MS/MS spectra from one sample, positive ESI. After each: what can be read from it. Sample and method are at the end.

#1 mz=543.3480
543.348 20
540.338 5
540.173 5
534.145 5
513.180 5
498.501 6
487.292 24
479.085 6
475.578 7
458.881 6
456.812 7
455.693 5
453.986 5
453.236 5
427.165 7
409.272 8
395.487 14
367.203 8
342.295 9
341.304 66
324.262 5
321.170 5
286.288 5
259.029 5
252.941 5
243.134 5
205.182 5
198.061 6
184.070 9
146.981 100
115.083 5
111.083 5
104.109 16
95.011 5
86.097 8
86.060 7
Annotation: Small ions: 86.097 C5H12N+, 86.060 C4H8NO+. No confident formula. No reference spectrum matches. Eluted at 8.1 min.

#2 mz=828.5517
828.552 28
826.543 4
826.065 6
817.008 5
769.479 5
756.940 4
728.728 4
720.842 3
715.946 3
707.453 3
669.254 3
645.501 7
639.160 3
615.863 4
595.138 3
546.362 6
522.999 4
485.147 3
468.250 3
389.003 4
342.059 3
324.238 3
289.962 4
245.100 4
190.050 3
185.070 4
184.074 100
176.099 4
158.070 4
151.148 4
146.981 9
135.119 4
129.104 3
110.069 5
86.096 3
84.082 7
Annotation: C48H79NO8P+; most likely C48H78NO8P as [M+H]+. No structure assigned. Eluted at 8.1 min.
Peak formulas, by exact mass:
- 828.552 C48H79NO8P+ precursor
- 769.479 C45H70O8P+ (loss of C3H9N)
- 184.074 C5H15NO4P+
- 151.148 C11H19+

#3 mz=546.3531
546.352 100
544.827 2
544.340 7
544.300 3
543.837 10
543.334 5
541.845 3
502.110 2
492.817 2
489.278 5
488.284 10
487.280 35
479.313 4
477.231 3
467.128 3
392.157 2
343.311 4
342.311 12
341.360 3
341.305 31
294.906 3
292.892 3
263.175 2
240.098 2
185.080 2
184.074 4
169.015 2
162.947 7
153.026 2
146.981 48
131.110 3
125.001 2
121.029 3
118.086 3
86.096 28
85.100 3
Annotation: Likely the lipid LPC 18:0 (C26H54NO7P, [M+Na]+). Eluted at 8.1 min.
Peak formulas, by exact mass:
- 546.352 C26H54NNaO7P+ precursor
- 487.280 C23H45NaO7P+ (loss of C3H9N)
- 479.313 C24H48O7P+ (loss of C2H6NNa)
- 341.305 C21H41O3+
- 185.080 C9H13O4+
- 146.981 C2H5NaO4P+
- 121.029 C7H5O2+
- 118.086 C5H12NO2+
- 86.096 C5H12N+

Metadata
Sample origin: Homo sapiens
MS platform: maXis 4G
Preparation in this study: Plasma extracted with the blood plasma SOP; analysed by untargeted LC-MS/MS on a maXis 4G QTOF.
Clinical group: liver cirrhosis
Material: blood plasma
Title: Nobel twin study blood plasma
Repository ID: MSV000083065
